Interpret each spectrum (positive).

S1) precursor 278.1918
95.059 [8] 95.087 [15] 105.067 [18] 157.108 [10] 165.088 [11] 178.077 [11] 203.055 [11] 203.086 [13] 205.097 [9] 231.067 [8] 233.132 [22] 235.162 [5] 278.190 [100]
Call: The ion is C20H24N+. A better scan would help confirm this. Observed at 4.2 min.

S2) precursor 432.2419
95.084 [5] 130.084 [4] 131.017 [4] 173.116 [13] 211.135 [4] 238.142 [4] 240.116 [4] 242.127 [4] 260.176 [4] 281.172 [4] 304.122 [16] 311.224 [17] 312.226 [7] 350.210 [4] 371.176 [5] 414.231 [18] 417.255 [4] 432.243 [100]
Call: Mass differences fit H2O to 414.231. Observed at 3.8 min.

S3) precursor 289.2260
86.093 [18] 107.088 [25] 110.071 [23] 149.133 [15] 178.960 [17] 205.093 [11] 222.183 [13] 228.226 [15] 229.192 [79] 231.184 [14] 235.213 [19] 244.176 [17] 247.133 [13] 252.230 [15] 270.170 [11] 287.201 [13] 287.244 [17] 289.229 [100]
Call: Ion formula probably C18H29N2O+. A better scan would help confirm this. Some main peaks are unassigned, so the spectrum may be mixed. Observed at 4.4 min.

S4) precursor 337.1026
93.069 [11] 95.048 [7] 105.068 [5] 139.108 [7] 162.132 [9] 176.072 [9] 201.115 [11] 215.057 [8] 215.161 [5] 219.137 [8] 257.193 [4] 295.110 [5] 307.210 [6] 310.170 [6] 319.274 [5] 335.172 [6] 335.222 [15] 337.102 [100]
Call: Ion formula probably C18H18NaO5+. Another ion of the same compound would help confirm this. Observed at 3.8 min.

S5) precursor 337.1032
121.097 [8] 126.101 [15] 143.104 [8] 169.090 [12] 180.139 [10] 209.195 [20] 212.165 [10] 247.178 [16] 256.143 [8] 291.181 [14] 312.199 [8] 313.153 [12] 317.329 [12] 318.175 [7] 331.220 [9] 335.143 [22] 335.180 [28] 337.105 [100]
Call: The ion is C18H18NaO5+. Another ion of the same compound would help confirm this. Observed at 3.8 min.

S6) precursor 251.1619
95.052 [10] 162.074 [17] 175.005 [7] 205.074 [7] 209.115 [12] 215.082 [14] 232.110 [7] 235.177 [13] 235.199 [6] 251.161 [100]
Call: Ion formula probably C15H23O3+. A better scan would help confirm this. Observed at 4.0 min.

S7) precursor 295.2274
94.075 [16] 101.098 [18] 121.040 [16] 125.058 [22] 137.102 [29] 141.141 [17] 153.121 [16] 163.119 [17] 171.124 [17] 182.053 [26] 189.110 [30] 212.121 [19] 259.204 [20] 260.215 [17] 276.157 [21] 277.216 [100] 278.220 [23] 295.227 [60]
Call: Ion formula probably C18H31O3+. Some main peaks are unassigned, so the spectrum may be mixed. Observed at 4.2 min.

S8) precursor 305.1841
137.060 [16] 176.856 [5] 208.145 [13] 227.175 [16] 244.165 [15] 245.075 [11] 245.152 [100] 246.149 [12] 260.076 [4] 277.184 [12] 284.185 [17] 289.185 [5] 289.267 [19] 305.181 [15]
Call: Formula candidates: C17H25N2O3+ (score 0.16, explains 49%). Observed at 3.9 min.

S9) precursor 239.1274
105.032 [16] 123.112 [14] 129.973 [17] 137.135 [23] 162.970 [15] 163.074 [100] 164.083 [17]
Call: The ion is C13H19O4+. A better scan would help confirm this. Some main peaks are unassigned, so the spectrum may be mixed. Observed at 4.1 min.

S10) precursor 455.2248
87.044 [3] 109.064 [5][C7H9O+] 112.091 [5] 132.083 [6] 186.001 [6] 211.129 [5][C10H20NaO3+] 216.180 [5] 230.171 [4] 239.124 [100][C11H20NaO4+] 240.140 [11] 241.151 [4] 261.095 [4] 261.150 [4] 269.163 [5] 276.133 [5] 313.181 [5][C20H25O3+] 453.345 [5] 455.228 [15][C21H36NaO9+ precursor]
Call: Ion formula probably C21H36NaO9+. Observed at 4.3 min.

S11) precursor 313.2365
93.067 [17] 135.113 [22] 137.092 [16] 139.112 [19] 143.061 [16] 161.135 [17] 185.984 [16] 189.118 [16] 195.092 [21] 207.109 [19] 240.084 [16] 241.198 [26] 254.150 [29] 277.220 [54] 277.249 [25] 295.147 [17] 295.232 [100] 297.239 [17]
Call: Ion C18H33O4+, likely [M+H]+ of C18H32O4; structure open. Some main peaks are unassigned, so the spectrum may be mixed. Observed at 4.2 min.

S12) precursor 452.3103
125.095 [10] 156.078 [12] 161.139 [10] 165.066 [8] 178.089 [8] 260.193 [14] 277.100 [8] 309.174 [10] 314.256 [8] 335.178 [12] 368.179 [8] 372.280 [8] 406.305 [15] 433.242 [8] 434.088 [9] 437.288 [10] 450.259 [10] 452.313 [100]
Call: Mass differences fit CH2O2 to 406.305. Fragments with one fitting formula: 161.139 C6H17N4O+. Observed at 4.1 min.

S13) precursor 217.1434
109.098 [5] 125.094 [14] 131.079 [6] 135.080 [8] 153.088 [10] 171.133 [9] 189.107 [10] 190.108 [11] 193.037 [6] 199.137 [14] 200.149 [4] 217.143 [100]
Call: The ion is C11H21O4+. A better scan would help confirm this. Observed at 4.3 min.

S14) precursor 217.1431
94.132 [1] 97.098 [7] 106.069 [3] 111.076 [1] 125.096 [28][C8H13O+] 153.089 [2] 155.085 [3] 171.101 [9][C9H15O3+] 171.138 [7][C10H19O2+] 189.111 [2][C9H17O4+] 199.090 [4] 199.127 [3] 217.143 [100][C11H21O4+ precursor]
Call: Ion C11H21O4+, likely [M+H]+ of C11H20O4; structure open. A better scan would help confirm this. Confidence 0.85. Observed at 4.3 min.
Chance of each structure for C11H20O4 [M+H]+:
- azelaic acid monoethyl ester, CCOC(=O)CCCCCCCC(=O)O (0.32)
- not listed (0.68)

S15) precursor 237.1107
95.085 [13][C7H11+] 111.078 [15][C5H12NaO+] 167.184 [4] 175.131 [9] 219.214 [10] 237.111 [100][C11H18NaO4+ precursor]
Call: Ion formula probably C11H18NaO4+. A better scan would help confirm this. Confidence 0.71. Observed at 3.8 min.

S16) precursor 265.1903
85.102 [8][C6H13+] 93.071 [22][C7H9+] 95.058 [11] 95.086 [17][C7H11+] 161.132 [39][C12H17+] 162.135 [19] 163.147 [20][C12H19+] 180.145 [14] 187.151 [22] 191.005 [25] 205.154 [31] 205.178 [22] 206.146 [11] 222.184 [68][C14H24NO+] 248.190 [15] 250.175 [17] 259.127 [17] 265.190 [100][C15H25N2O2+ precursor]
Call: Ion formula probably C15H25N2O2+. Confidence 0.53. Observed at 3.9 min.
Chance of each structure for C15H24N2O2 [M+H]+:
- N-carbamoyl-2-(3,5-dimethyl-1-adamantyl)acetamide, CC12CC3CC(C)(C1)CC(CC(=O)NC(N)=O)(C3)C2 (0.13)
- not listed (0.87)

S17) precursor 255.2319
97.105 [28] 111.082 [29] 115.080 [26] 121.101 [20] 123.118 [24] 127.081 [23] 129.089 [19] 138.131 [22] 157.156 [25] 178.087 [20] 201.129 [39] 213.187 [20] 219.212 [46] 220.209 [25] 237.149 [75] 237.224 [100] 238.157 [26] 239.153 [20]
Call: Ion C16H31O2+, likely [M+H]+ of C16H30O2; structure open. Some main peaks are unassigned, so the spectrum may be mixed. Observed at 4.3 min.

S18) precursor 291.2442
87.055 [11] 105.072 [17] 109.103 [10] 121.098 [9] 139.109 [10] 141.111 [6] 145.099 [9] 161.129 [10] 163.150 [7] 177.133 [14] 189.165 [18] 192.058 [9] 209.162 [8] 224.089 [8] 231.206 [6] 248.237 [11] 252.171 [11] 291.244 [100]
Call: Mass differences fit HNCO to 248.237. Fragments with one fitting formula: 87.055 C3H7N2O+. Observed at 4.4 min.

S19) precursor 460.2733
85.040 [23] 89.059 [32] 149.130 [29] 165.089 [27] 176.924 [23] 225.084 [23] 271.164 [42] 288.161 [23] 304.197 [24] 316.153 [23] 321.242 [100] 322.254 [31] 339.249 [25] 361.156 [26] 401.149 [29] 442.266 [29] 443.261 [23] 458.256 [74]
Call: Fragments with one fitting formula: 89.059 C4H9O2+, 85.040 C3H5N2O+. Commonly read as 89.059 (polyethylene glycol unit), though other structures fit. Observed at 4.4 min.

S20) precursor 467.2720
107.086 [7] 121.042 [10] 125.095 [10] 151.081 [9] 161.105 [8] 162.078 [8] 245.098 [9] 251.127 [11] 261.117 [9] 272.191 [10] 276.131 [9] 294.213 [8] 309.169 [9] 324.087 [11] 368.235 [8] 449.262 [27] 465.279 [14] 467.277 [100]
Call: Mass differences fit H2O to 449.262. Fragments with one fitting formula: 107.086 C8H11+. Observed at 4.1 min.

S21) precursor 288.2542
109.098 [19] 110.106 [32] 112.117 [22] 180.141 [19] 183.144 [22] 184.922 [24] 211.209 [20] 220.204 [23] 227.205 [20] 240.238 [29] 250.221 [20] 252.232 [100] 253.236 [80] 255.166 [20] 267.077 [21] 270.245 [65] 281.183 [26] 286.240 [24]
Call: Ion formula probably C16H34NO3+. Some main peaks are unassigned, so the spectrum may be mixed. Observed at 4.3 min.

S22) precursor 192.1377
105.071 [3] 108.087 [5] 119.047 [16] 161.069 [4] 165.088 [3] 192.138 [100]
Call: The ion is C12H18NO+. Observed at 4.2 min.

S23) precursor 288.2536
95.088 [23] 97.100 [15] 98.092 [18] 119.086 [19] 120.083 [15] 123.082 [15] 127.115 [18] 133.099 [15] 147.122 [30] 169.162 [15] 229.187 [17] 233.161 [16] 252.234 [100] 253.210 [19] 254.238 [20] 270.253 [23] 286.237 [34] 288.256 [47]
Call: The ion is C16H34NO3+. Some main peaks are unassigned, so the spectrum may be mixed. Observed at 4.3 min.

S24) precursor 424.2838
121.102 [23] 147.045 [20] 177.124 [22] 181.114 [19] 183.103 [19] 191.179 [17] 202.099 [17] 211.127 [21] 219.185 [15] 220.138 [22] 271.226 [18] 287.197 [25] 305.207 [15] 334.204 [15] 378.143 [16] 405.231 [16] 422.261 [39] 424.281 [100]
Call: Fragments with one fitting formula: 121.102 C9H13+. Observed at 3.9 min.

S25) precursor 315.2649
212.202 [100][C13H26NO+] 213.205 [16] 315.265 [23][C17H35N2O3+ precursor]
Call: Tentatively 2-[3-(decanoylamino)propyl-dimethylazaniumyl]acetate, CCCCCCCCCC(=O)NCCC[N+](C)(C)CC(=O)[O-] (C17H34N2O3, [M+H]+). Confidence 0.68. Observed at 4.0 min.
Chance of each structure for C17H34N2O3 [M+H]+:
- 2-[3-(decanoylamino)propyl-dimethylazaniumyl]acetate, CCCCCCCCCC(=O)NCCC[N+](C)(C)CC(=O)[O-] (0.68)
- not listed (0.32)

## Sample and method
Sample origin: Homo sapiens
Acquired on: maXis
Preparation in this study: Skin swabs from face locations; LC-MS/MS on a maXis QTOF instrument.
Time: day 14, 0 hours after use
Material: facial skin swab
Treatment: Colgate facial cleanser
Project: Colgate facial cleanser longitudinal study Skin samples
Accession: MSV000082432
